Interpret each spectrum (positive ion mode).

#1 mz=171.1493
'89.0715' '1.00' [C3H9N2O+ (C6H10 lost)]; '171.1493' '0.89' [precursor]; '72.0450' '0.87' [C3H6NO+ (C6H13N lost)]; '83.0861' '0.27' [C6H11+ (C3H8N2O lost)]; '100.1125' '0.11' [C6H14N+ (C3H5NO lost)]; '55.0550' '0.11' [C4H7+ (C5H12N2O lost)]
ID: Ion C9H19N2O+, likely [M+H]+ of C9H18N2O; structure open. It comes off at 6.0 min.
Structure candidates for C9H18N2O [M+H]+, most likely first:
3-Cyclohexyl-1,1-dimethylurea, CN(C)C(=O)NC1CCCCC1 28%
other 72%

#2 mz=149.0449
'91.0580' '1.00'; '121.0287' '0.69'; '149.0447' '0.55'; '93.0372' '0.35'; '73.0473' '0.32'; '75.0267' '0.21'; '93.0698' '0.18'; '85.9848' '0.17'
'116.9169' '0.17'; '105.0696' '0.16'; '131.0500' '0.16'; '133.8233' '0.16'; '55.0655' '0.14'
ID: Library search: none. Formula: undetermined. It comes off at 6.0 min.

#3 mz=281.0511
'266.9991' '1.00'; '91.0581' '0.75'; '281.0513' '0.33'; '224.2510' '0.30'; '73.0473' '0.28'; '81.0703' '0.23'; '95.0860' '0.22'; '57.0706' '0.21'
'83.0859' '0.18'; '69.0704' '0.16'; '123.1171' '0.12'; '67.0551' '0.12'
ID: Reads as siloxane background ion. This scan alone may not settle the call. It comes off at 6.0 min.

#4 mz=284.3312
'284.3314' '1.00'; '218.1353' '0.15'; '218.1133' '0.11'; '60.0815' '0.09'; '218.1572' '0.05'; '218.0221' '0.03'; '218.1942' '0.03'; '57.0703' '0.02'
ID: Composition C19H42N+; not identified further. It comes off at 6.1 min.

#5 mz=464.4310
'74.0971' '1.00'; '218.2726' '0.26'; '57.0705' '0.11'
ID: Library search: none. Formula: undetermined. Low-mass fragments fit 74.0971 C4H12N+, 57.0705 C4H9+. It comes off at 6.1 min.

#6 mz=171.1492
'171.1492' '1.00' [precursor]; '89.0715' '0.97' [C3H9N2O+ (C6H10 lost)]; '72.0450' '0.85' [C3H6NO+ (C6H13N lost)]; '83.0861' '0.30' [C6H11+ (C3H8N2O lost)]; '100.1127' '0.27' [C6H14N+ (C3H5NO lost)]; '55.0548' '0.11' [C4H7+ (C5H12N2O lost)]
ID: Ion C9H19N2O+, likely [M+H]+ of C9H18N2O; structure open. It comes off at 6.1 min.
Structure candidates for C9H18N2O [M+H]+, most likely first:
3-Cyclohexyl-1,1-dimethylurea, CN(C)C(=O)NC1CCCCC1 28%
other 72%

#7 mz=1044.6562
'1044.6564' '1.00' [precursor]; '217.8779' '0.42'; '391.2653' '0.25'; '217.8511' '0.23'; '481.2578' '0.19'; '320.2319' '0.12' [C16H31N3NaO2+]; '303.3228' '0.10' [C15H39N6+]; '365.2528' '0.08'
'463.2513' '0.07'; '945.5967' '0.06'; '90.0080' '0.05'
ID: Ion C52H91N7NaO13+, likely [M+Na]+ of C52H91N7O13; structure open. Likely class: Peptidomimetics. It comes off at 6.3 min.
Structure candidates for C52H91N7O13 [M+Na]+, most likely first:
Surfactin B, CC(C)CCCCCCCCC1CC(=O)NC(CCC(=O)O)C(=O)NC(CC(C)C)C(=O)NC(CC(C)C)C(=O)NC(C(C)C)C(=O)NC(CC(=O)O)C(=O)NC(CC(C)C)C(=O)NC(CC(C)C)C(=O)O1 22%
Surfactin, CCCCCCCCCCCC1CC(=O)NC(CCC(=O)O)C(=O)NC(CC(C)C)C(=O)NC(CC(C)C)C(=O)NC(C(C)C)C(=O)NC(CC(=O)O)C(=O)NC(CC(C)C)C(=O)NC(CC(C)C)C(=O)O1 22%
other 56%

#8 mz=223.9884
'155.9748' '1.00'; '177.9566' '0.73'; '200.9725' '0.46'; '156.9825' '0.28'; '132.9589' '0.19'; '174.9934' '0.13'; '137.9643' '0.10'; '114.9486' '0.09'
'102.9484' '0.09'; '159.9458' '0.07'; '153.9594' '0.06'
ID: Reads as inorganic or metal-containing ion. It comes off at 8.2 min.

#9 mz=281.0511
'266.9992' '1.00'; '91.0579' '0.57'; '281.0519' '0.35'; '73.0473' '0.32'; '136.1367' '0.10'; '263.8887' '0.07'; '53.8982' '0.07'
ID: Reads as siloxane background ion. It comes off at 8.2 min.

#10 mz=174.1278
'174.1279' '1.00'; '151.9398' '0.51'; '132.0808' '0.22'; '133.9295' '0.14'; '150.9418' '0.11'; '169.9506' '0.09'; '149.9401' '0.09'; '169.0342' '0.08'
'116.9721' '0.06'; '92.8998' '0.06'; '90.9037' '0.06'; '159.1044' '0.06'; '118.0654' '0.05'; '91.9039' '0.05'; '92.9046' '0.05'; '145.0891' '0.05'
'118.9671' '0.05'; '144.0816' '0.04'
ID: Composition C12H16N+; not identified further. It comes off at 8.2 min.

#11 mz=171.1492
'89.0715' '1.00' [C3H9N2O+ (C6H10 lost)]; '72.0450' '0.89' [C3H6NO+ (C6H13N lost)]; '171.1491' '0.82' [precursor]; '83.0861' '0.26' [C6H11+ (piece *C1CCCCC1)]; '147.9449' '0.13'; '55.0548' '0.10' [C4H7+ (C5H12N2O lost)]; '88.9084' '0.08'; '100.1124' '0.05' [C6H14N+ (piece *NC1CCCCC1)]
ID: Likely 3-Cyclohexyl-1,1-dimethylurea, CN(C)C(=O)NC1CCCCC1 (C9H18N2O, [M+H]+). It comes off at 8.2 min.
Structure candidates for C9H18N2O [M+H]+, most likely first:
3-Cyclohexyl-1,1-dimethylurea, CN(C)C(=O)NC1CCCCC1 71%
other 29%

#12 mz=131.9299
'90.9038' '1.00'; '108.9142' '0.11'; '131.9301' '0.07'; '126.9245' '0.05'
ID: Reads as inorganic or metal-containing ion. It comes off at 8.2 min.

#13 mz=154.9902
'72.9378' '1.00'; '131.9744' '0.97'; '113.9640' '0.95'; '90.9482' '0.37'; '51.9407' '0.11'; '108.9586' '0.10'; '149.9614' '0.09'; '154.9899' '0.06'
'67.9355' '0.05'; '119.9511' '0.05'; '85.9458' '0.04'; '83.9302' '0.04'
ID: Reads as inorganic or metal-containing ion. It comes off at 8.2 min.

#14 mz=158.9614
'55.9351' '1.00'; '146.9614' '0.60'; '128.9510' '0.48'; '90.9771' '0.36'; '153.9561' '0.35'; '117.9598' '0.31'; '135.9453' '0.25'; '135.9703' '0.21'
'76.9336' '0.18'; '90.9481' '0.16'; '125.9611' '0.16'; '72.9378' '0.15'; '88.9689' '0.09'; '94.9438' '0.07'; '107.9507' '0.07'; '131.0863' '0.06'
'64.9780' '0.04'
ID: Reads as inorganic or metal-containing ion. It comes off at 8.3 min.

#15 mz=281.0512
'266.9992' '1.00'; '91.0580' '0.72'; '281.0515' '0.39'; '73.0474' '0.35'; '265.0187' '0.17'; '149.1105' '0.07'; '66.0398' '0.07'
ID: Reads as siloxane background ion. It comes off at 8.3 min.

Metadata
Organisms in the study include: Botrytis cinerea, Bacillus subtilis
Instrument: Q Exactive HF
Study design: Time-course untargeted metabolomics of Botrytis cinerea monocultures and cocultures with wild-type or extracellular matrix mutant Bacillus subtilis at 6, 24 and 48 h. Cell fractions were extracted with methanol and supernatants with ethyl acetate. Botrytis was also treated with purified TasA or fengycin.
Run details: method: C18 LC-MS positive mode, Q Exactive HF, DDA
Title: Botrytis-Bacillus - Interaction
